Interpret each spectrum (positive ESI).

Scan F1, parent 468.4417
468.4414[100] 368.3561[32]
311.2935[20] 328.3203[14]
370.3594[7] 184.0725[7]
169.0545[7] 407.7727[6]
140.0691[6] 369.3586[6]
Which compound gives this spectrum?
Fragment formulas: 328.3203 C20H42NO2+, 311.2935 C20H39O2+. Tentative composition C29H58NO3+. Retention 9.2 min.

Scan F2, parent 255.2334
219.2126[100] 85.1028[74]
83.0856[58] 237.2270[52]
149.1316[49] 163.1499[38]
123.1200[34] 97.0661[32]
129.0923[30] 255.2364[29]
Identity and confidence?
Precursor loses 2 H2O to 219.2126. Ion formula C16H31O2+; adduct and structure open. A better scan would help confirm this. Much of the strong signal is not assigned to this ion. Retention 9.3 min.

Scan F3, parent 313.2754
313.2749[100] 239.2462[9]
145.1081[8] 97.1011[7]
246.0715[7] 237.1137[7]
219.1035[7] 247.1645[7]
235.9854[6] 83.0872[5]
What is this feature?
Tentative composition C19H37O3+. A better scan would help confirm this. Retention 9.3 min.

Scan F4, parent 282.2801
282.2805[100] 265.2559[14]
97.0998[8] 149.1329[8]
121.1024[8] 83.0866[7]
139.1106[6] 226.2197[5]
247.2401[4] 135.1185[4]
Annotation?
Ion formula C18H36NO+; adduct and structure open. Retention 9.5 min.

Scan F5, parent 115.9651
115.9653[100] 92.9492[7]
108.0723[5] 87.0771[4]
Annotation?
Reads as inorganic or metal-containing ion. A better scan would help confirm this. Estimated probability 0.77. Retention 9.5 min.

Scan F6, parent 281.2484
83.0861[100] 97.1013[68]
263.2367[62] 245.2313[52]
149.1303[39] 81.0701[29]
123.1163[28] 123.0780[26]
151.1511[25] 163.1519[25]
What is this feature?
Precursor loses H2O to 263.2367. Assigned ions: 97.1013 C7H13+, 83.0861 C6H11+. Ion formula C18H33O2+; adduct and structure open. Retention 9.6 min.

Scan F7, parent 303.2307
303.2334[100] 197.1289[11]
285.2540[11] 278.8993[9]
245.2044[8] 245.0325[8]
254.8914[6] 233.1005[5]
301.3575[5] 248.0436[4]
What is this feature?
Tentative composition C20H31O2+. A better scan would help confirm this. Retention 9.6 min.

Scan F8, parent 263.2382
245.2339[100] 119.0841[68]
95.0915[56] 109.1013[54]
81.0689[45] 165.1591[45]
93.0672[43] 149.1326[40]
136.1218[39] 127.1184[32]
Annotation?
By mass alone: 149.1326 C11H17+, 109.1013 C8H13+. No confident formula. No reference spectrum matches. Retention 9.6 min.

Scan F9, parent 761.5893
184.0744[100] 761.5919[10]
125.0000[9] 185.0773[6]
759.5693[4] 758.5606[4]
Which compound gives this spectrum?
Ion formula C42H83NO8P+; adduct and structure open. What was isolated is the M+1 isotope of that ion. Retention 9.7 min.

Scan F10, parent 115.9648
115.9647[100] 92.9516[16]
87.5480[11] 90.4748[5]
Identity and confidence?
Reads as inorganic or metal-containing ion. A better scan would help confirm this. Estimated probability 0.76. Retention 9.7 min.

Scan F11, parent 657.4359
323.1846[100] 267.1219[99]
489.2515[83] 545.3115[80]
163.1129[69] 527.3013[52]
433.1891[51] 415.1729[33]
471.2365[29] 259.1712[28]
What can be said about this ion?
Fragment formulas: 545.3115 C31H45O8+, 527.3013 C31H43O7+, 323.1846 C18H27O5+, 267.1219 C14H19O5+. [M+H]+ of C39H60O8; best candidate, uncertain: CC(C)(C)c1cc(CCC(=O)OCC(CO)(CO)COC(=O)CCc2cc(C(C)(C)C)c(O)c(C(C)(C)C)c2)cc(C(C)(C)C)c1O. Likely class: Benzene and substituted derivatives. Estimated probability 0.59. Retention 9.9 min.
Possible structures for C39H60O8 [M+H]+ (probability): 59% CC(C)(C)c1cc(CCC(=O)OCC(CO)(CO)COC(=O)CCc2cc(C(C)(C)C)c(O)c(C(C)(C)C)c2)cc(C(C)(C)C)c1O; 4% CC(C)(C)c1cc(CCC(=O)OCC(C)(COC(=O)CCc2cc(C(C)(C)C)c(O)c(C(C)(C)C)c2)C(O)O)cc(C(C)(C)C)c1O; 37% not listed

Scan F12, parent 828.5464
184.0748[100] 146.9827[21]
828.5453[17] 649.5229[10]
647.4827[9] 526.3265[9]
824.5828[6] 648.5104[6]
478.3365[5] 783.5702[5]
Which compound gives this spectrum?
Tentative composition C46H80NNaO8P+. Likely class: Glycerophospholipids. A better scan would help confirm this. Estimated probability 0.81. Retention 9.9 min.

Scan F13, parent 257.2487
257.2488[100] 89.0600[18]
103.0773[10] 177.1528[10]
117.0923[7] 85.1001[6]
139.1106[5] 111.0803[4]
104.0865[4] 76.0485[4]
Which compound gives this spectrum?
Tentative composition C16H33O2+. Retention 10.1 min.

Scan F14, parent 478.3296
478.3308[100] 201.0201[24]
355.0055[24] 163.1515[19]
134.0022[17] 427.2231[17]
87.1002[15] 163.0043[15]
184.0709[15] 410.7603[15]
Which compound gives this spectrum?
Tentative composition C24H49NO6P+. Retention 10.2 min.

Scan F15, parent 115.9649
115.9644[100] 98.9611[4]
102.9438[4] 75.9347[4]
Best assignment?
Reads as inorganic or metal-containing ion. A better scan would help confirm this. Estimated probability 0.73. Retention 10.2 min.

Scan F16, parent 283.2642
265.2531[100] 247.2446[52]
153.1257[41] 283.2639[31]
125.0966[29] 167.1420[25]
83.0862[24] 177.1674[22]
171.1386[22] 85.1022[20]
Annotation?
Precursor loses H2O to 265.2531. Peaks explained: 265.2531 C18H33O+, 167.1420 C11H19O+, 125.0966 C8H13O+, 83.0862 C6H11+. Ion formula C18H35O2+; adduct and structure open. Retention 10.3 min.

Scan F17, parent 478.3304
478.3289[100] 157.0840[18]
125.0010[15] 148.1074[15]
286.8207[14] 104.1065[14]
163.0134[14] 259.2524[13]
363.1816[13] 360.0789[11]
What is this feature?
Tentative composition C24H49NO6P+. A better scan would help confirm this. Retention 10.7 min.

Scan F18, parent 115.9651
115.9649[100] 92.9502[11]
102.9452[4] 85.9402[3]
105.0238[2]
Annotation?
Reads as inorganic or metal-containing ion. Estimated probability 0.65. Retention 10.8 min.

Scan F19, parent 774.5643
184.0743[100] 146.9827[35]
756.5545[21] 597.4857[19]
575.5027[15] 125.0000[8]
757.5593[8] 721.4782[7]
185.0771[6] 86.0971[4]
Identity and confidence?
Precursor loses H2O to 756.5545. Peaks explained: 756.5545 C42H79NO8P+, 575.5027 C37H67O4+, 184.0743 C5H15NO4P+, 125.0000 C2H6O4P+. C42H81NO9P+; most likely C42H80NO9P as [M+H]+. No structure assigned. Likely class: Glycerophospholipids. Estimated probability 0.91. Retention 11.1 min.

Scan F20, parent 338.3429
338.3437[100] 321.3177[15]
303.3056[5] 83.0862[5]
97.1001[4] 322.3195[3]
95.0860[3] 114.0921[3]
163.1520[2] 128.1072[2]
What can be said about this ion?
Precursor loses H2O + NH3 to 303.3056. Ion formula C22H44NO+; adduct and structure open. A better scan would help confirm this. Retention 11.3 min.

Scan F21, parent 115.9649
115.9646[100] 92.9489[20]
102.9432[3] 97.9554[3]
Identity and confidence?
Reads as inorganic or metal-containing ion. A better scan would help confirm this. Estimated probability 0.78. Retention 11.4 min.

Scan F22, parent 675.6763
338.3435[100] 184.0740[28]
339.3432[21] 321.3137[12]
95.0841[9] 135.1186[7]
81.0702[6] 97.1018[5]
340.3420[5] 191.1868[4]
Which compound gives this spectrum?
Assigned ions: 338.3435 C22H44NO+, 321.3137 C22H41O+, 81.0702 C6H9+. Tentative composition C44H87N2O2+. Estimated probability 0.57. Retention 11.4 min.

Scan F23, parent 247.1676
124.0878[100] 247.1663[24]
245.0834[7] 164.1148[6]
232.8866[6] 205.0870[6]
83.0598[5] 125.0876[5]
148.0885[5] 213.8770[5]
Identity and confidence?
Ion formula C12H19N6+; adduct and structure open. A better scan would help confirm this. Estimated probability 0.95. Retention 11.9 min.

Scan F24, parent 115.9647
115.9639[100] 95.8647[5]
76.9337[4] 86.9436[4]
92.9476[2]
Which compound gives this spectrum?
Reads as inorganic or metal-containing ion. Estimated probability 0.65. Retention 11.9 min.

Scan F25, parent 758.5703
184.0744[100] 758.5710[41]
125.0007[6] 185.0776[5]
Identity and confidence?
Ion formula C42H81NO8P+; adduct and structure open. A better scan would help confirm this. Retention 12.0 min.

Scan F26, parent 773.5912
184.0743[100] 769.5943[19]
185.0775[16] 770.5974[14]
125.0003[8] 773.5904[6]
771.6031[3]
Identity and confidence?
Ion formula C43H83NO8P+; adduct and structure open. What was isolated is the M+1 isotope of that ion. Retention 12.1 min.

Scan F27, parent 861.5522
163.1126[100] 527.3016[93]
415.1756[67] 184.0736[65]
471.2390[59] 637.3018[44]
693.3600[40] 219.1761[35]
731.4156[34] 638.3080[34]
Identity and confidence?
By mass alone: 163.1126 C11H15O+. No confident formula. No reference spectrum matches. Retention 12.2 min.

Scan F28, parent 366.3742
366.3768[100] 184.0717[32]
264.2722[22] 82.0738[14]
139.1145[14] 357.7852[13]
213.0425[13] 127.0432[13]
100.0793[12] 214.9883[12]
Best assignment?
No confident formula. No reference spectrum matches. Retention 12.3 min.

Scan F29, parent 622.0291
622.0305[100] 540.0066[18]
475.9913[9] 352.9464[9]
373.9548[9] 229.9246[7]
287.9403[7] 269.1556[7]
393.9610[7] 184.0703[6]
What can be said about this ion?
No confident formula. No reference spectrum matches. Retention 12.4 min.

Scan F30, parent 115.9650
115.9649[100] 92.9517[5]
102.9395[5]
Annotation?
Reads as inorganic or metal-containing ion. A better scan would help confirm this. Estimated probability 0.78. Retention 12.5 min.

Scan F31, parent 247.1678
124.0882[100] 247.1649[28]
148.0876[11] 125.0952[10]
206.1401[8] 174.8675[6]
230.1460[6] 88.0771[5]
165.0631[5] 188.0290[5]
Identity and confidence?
Ion formula C12H19N6+; adduct and structure open. A better scan would help confirm this. Retention 12.6 min.

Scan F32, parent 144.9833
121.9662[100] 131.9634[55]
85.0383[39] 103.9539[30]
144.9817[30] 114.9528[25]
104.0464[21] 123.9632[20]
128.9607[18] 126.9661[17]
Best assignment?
Tentative composition C5H2N2NaS+. Much of the strong signal is not assigned to this ion. Retention 12.6 min.

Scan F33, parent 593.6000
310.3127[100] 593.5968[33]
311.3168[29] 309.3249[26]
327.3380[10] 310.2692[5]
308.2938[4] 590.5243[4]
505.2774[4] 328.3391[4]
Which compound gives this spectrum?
Tentative composition C38H77N2O2+. A better scan would help confirm this. Retention 12.8 min.

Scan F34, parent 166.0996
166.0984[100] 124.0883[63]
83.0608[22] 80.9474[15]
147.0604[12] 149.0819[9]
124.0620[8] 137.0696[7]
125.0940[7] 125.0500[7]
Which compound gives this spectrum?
Precursor loses C2H2O to 124.0883. By mass alone: 83.0608 C4H7N2+. No confident formula. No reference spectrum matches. Retention 13.1 min.

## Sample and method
Instrument: maXis 4G
Run details: run type: blank
Study: Nobel twin study blood plasma
